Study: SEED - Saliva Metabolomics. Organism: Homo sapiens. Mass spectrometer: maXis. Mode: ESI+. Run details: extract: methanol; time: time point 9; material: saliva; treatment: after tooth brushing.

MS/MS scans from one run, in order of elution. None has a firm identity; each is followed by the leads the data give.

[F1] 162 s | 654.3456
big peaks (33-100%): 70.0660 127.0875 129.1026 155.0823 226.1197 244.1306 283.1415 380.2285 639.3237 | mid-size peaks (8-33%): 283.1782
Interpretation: Fragments with one fitting formula: 70.0660 C4H8N+. Commonly read as 70.0660 (proline immonium), though other structures fit. Formula: undetermined. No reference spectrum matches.

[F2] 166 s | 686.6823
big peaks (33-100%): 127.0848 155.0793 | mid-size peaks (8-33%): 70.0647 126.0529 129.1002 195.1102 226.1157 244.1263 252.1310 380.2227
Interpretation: Fragments with one fitting formula: 70.0647 C4H8N+. Commonly read as 70.0647 (proline immonium), though other structures fit. Formula: undetermined. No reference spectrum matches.

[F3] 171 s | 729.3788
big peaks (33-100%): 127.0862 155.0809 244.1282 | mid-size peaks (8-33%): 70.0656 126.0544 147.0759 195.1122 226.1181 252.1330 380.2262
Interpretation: Fragments with one fitting formula: 147.0759 C5H11N2O3+, 70.0656 C4H8N+. Commonly read as 70.0656 (proline immonium), though other structures fit. Formula: undetermined. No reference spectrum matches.

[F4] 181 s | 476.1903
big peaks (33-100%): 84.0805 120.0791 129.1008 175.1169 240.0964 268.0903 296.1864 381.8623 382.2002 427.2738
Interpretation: Fragments with one fitting formula: 84.0805 C5H10N+. Commonly read as 84.0805 (lysine or pipecolate immonium), though other structures fit. Formula: undetermined. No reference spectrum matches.

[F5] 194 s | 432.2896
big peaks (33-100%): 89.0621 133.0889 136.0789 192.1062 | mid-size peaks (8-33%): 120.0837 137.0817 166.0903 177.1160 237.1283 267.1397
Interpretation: Tentative composition C20H39N4O6+. What was isolated is the M+1 isotope of that ion.

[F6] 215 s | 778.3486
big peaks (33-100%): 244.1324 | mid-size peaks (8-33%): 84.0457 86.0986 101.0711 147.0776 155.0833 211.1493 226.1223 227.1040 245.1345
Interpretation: Fragments with one fitting formula: 101.0711 C4H9N2O+, 86.0986 C5H12N+, 84.0457 C4H6NO+. Commonly read as 86.0986 (leucine or isoleucine immonium), though other structures fit. Formula: undetermined. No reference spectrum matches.

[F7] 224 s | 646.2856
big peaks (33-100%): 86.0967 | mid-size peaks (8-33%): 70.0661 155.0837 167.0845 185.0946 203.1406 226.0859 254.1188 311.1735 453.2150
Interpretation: Fragments with one fitting formula: 86.0967 C5H12N+, 70.0661 C4H8N+. Commonly read as 86.0967 (leucine or isoleucine immonium), 70.0661 (proline immonium), though other structures fit. Formula: undetermined. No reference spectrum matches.

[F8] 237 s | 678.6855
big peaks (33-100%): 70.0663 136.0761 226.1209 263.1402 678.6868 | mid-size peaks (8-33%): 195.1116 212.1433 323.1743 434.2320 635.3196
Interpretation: Fragments with one fitting formula: 70.0663 C4H8N+. Commonly read as 70.0663 (proline immonium), though other structures fit. Formula: undetermined. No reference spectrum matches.

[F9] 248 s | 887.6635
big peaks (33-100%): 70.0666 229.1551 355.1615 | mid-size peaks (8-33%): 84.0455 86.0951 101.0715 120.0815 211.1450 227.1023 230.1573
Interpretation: Fragments with one fitting formula: 101.0715 C4H9N2O+, 86.0951 C5H12N+, 84.0455 C4H6NO+, 70.0666 C4H8N+. Commonly read as 86.0951 (leucine or isoleucine immonium), 84.0455 (glutamate or glutamine fragment), 70.0666 (proline immonium), though other structures fit. Formula: undetermined. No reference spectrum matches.

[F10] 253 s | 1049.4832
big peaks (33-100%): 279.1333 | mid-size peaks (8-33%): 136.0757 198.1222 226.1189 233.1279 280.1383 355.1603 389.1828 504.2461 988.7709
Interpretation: Formula: undetermined. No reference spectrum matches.

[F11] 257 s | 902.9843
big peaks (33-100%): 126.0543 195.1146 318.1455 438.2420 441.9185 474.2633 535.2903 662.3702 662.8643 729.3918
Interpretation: Formula: undetermined. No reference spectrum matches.

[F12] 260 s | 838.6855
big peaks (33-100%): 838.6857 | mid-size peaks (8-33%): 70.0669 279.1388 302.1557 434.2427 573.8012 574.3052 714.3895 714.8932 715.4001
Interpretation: Fragments with one fitting formula: 70.0669 C4H8N+. Commonly read as 70.0669 (proline immonium), though other structures fit. Formula: undetermined. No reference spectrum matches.

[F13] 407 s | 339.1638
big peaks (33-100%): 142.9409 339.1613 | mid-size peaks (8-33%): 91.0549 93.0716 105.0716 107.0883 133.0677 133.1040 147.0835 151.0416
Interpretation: Fragments with one fitting formula: 93.0716 C7H9+. Formula: undetermined. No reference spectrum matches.

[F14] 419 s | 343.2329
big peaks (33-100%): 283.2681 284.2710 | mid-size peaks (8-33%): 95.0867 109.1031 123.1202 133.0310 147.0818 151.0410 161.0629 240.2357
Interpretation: Fragments with one fitting formula: 109.1031 C8H13+, 95.0867 C7H11+. Formula: undetermined. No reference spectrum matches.

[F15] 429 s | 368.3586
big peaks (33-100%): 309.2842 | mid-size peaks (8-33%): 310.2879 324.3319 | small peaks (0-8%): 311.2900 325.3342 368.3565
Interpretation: Likely formula C23H46NO2 ([M]+, ion C23H46NO2+). Some main peaks are unassigned, so the spectrum may be mixed.

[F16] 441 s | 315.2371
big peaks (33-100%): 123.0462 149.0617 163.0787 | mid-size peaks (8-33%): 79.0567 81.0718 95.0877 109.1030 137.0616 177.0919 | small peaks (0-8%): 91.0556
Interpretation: Fragments with one fitting formula: 109.1030 C8H13+, 95.0877 C7H11+, 81.0718 C6H9+. Ranked ion formulas (unconfirmed): C18H35O2S+ (score 0.33, explains 77%). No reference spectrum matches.

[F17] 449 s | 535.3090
big peaks (33-100%): 176.9957 195.0067 341.3105 [C21H41O3+] 535.3091 [C24H49NaO9P+ precursor] | mid-size peaks (8-33%): 269.0421 342.3151 443.2617 461.2660 | small peaks (0-8%): 184.0783 371.2718
Interpretation: Likely the lipid LPG 18:0 (C24H49O9P, [M+Na]+). Confidence 0.88.

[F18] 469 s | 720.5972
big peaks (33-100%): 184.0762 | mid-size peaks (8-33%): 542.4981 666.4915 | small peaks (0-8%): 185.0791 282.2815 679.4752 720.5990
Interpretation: Likely the lipid PC O-32:0 (C40H82NO7P, [M+H]+). Confidence 0.89.

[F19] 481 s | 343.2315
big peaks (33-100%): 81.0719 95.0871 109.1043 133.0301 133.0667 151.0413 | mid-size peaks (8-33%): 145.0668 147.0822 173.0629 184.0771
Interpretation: Fragments with one fitting formula: 95.0871 C7H11+, 81.0719 C6H9+. Ranked ion formulas (unconfirmed): C19H35O3S+ (score 0.39, explains 89%). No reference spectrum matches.

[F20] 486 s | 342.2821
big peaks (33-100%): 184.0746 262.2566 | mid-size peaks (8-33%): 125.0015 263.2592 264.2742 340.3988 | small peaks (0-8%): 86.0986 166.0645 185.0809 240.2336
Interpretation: Ranked ion formulas (unconfirmed): C23H36NO+ (score 0.66, explains 69%). The first would be C23H35NO as [M+H]+. Under C23H36NO+: peaks explained: 262.2566 C18H32N+, 240.2336 C15H30NO+, 86.0986 C5H12N+. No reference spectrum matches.

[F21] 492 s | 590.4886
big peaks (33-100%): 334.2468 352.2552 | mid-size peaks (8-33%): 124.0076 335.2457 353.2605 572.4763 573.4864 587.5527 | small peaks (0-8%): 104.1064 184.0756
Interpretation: Likely formula C33H67NO5S ([M+H]+, ion C33H68NO5S+).

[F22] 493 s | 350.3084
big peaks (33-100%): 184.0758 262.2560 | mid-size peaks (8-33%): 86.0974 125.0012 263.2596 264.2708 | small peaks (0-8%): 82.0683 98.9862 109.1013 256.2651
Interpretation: Ranked ion formulas (unconfirmed): C22H40NO2+ (score 0.63, explains 72%). The first would be C22H39NO2 as [M+H]+. Under C22H40NO2+: main product ions: 264.2708 C18H34N+, 262.2560 C18H32N+, 256.2651 C16H34NO+, 109.1013 C8H13+, 86.0974 C5H12N+. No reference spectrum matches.

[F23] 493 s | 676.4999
big peaks (33-100%): 184.0756 535.4778 [C34H63O4+] | mid-size peaks (8-33%): 536.4799 581.2477 | small peaks (0-8%): 185.0794 225.2242 [C15H29O+] 237.2249 [C16H29O+] 311.2617 [C19H35O3+] 537.4872 637.3115
Interpretation: Tentative composition C36H71NO8P+. This scan alone may not settle the call. Confidence 0.70.

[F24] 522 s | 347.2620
big peaks (33-100%): 133.0307 [C8H5O2+] 151.0413 [C8H7O3+] 161.0614 [C10H9O2+] | mid-size peaks (8-33%): 107.0498 [C7H7O+] 133.0657 [C9H9O+] 147.0817 [C10H11O+] 175.0774 [C11H11O2+] 179.0733 184.0758 250.2577
Interpretation: [M+H]+ of C22H34O3; a weak lead is Ginkgolic acid, CCCCCCC=CCCCCCCCc1cccc(O)c1C(=O)O or something close to it. Likely class: Benzene and substituted derivatives. Confidence 0.62.
Chance of each structure for C22H34O3 [M+H]+: Ginkgolic acid, CCCCCCC=CCCCCCCCc1cccc(O)c1C(=O)O, p=0.62; other, p=0.38

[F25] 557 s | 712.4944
big peaks (33-100%): 164.0104 [C4H7NO4P+] 184.0755 262.2559 [C18H32N+] 575.5093 [C37H67O4+] | mid-size peaks (8-33%): 263.2599 549.4907 [C35H65O4+] 571.4742 [C37H63O4+] 576.5092 669.4562 [C37H66O8P+] 712.4961 [C39H71NO8P+ precursor]
Interpretation: Tentative composition C39H71NO8P+. Likely class: Glycerophospholipids. Confidence 0.76.

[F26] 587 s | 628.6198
big peaks (33-100%): 628.6184 [C41H78N3O+ precursor] | mid-size peaks (8-33%): 308.3003 321.3299 [C21H41N2+] | small peaks (0-8%): 280.2686 283.2812 299.0673 309.3014 322.3328 607.6313 626.5912
Interpretation: [M]+ of C41H78N3O; probably CCCCCCCCC=CCCCCCCCC(=O)NCC[N+]1(C)CCN=C1CCCCCCCC=CCCCCCCCC or a near isomer. Likely class: Fatty Acyls. Confidence 0.72.
Chance of each structure for C41H78N3O [M]+: CCCCCCCCC=CCCCCCCCC(=O)NCC[N+]1(C)CCN=C1CCCCCCCC=CCCCCCCCC, p=0.72; other, p=0.28

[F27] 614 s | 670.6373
big peaks (33-100%): 311.2605 [C19H35O3+] | mid-size peaks (8-33%): 268.2649 [C17H34NO+] 279.2701 [C19H35O+] 282.2826 [C18H36NO+] 312.2629 364.2649 533.4973 652.6263 [C41H82NO4+] 653.6278 | small peaks (0-8%): 339.2925 [C21H39O3+]
Interpretation: Likely the lipid Cer 41:0;O4 (C41H83NO5, [M+H]+). Confidence 0.83.

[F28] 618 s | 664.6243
big peaks (33-100%): 264.2712 [C18H34N+] 282.2812 [C18H36NO+] 648.6333 | mid-size peaks (8-33%): 236.2383 [C16H30N+] 252.2701 [C17H34N+] 265.2739 300.2890 [C18H38NO2+] 318.3026 [C18H40NO3+] 649.6326 661.5853
Interpretation: Likely formula C42H81NO4 ([M+H]+, ion C42H82NO4+). Confidence 0.94.

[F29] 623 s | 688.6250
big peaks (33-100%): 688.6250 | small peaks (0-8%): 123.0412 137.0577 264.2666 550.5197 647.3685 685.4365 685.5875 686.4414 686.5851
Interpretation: Ion formula C42H83NNaO4+; adduct and structure open. This ion alone may not settle the call.

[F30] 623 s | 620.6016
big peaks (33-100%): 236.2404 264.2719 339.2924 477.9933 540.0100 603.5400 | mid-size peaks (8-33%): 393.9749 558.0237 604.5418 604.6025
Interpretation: Tentative composition C40H78NO3+. Some main peaks are unassigned, so the spectrum may be mixed.

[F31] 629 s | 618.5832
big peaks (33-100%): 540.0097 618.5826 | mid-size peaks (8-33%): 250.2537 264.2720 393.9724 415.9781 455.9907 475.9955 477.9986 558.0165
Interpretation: Ion formula C38H77NNaO3+; adduct and structure open. This ion alone may not settle the call. Some main peaks are unassigned, so the spectrum may be mixed.

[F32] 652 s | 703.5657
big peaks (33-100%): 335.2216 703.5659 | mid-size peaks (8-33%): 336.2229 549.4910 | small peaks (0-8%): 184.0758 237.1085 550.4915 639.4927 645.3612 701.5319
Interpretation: Tentative composition C45H76NaO4+. Confidence 0.64.

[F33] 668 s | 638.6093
big peaks (33-100%): 283.2636 [C18H35O2+] 311.2967 [C20H39O2+] 638.6087 [C40H80NO4+ precursor] | mid-size peaks (8-33%): 284.2680 312.3008 | small peaks (0-8%): 280.2643 [C18H34NO+] 285.2710 620.6315 635.5450 636.5731
Interpretation: Tentative composition C40H80NO4+. Confidence 0.85.

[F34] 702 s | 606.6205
big peaks (33-100%): 266.2845 [C18H36N+] | mid-size peaks (8-33%): 267.2892 284.2975 [C18H38NO+] 340.3586 [C22H46NO+] 588.6050 [C40H78NO+] 589.6121 | small peaks (0-8%): 283.2682 309.1314 341.3661 603.4498
Interpretation: Likely formula C40H79NO2 ([M+H]+, ion C40H80NO2+). Confidence 0.87.
Chance of each structure for C40H79NO2 [M+H]+: N-[(E,2S,3R)-3-hydroxyoctadec-4-en-2-yl]docosanamide, CCCCCCCCCCCCCC=CC(O)C(C)NC(=O)CCCCCCCCCCCCCCCCCCCCC, p=0.30; other, p=0.70

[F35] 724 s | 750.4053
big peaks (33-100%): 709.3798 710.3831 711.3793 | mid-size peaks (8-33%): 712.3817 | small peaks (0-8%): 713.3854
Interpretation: Ranked ion formulas (unconfirmed): C46H56NO8+ (score 0.16, explains 95%). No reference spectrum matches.
